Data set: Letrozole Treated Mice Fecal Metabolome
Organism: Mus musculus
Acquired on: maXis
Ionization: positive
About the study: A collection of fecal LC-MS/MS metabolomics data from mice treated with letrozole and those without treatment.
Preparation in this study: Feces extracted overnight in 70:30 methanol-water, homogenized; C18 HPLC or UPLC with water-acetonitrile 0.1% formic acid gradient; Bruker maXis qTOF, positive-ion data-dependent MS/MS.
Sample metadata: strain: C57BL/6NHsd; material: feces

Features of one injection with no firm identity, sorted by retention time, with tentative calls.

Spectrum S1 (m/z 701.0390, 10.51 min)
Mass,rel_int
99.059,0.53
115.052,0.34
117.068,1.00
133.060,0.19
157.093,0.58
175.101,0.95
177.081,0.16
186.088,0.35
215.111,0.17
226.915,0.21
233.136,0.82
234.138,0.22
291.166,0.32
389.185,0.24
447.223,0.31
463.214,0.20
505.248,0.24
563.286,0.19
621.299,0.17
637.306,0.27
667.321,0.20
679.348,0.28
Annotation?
Small ions: 117.068 C9H9+, 115.052 C9H7+.

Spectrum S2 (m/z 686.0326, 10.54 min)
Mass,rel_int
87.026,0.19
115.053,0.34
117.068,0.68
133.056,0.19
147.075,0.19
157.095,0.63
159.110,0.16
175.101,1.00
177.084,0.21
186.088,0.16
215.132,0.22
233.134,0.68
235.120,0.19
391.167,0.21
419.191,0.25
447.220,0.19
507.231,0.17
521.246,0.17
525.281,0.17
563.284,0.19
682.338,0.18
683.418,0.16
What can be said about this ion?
Small ions: 147.075 C5H11N2O3+, 117.068 C9H9+, 115.053 C9H7+.

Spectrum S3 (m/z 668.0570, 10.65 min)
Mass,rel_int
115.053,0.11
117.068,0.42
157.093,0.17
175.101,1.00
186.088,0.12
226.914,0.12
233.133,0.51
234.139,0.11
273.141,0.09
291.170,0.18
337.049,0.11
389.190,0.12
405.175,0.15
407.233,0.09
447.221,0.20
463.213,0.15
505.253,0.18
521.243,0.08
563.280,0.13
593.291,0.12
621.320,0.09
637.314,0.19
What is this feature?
Small ions: 117.068 C9H9+, 115.053 C9H7+.

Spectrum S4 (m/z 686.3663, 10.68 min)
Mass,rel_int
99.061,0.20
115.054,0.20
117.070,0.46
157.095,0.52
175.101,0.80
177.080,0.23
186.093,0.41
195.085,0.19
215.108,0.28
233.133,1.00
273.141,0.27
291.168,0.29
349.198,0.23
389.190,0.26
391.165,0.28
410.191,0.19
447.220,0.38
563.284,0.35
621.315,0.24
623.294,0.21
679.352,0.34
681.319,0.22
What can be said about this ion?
Small ions: 117.070 C9H9+, 115.054 C9H7+.

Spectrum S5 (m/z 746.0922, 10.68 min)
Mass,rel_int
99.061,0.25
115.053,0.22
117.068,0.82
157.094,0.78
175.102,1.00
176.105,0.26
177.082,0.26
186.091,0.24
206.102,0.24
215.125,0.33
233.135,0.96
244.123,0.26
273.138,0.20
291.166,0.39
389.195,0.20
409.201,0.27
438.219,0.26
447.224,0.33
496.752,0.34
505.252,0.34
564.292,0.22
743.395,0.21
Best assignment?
Small ions: 117.068 C9H9+, 115.053 C9H7+.

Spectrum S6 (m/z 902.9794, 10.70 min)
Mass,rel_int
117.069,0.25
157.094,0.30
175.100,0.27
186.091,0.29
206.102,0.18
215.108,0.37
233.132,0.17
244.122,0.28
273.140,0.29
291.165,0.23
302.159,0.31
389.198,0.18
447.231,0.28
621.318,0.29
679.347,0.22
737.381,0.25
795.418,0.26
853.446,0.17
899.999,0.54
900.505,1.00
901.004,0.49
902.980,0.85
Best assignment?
Small ions: 117.069 C9H9+.

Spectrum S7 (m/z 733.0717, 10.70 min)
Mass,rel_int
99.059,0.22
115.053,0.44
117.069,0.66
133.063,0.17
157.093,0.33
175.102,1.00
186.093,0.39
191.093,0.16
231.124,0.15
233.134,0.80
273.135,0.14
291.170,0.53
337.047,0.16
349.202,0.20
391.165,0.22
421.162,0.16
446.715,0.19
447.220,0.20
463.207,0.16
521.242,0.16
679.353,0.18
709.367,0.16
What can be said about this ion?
Small ions: 117.069 C9H9+, 115.053 C9H7+.

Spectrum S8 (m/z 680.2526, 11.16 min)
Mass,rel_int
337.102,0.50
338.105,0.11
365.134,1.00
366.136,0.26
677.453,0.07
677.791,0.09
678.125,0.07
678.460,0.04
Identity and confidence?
Candidate ion formulas, none certain: C32H42NO15+ (74% of fragment height).
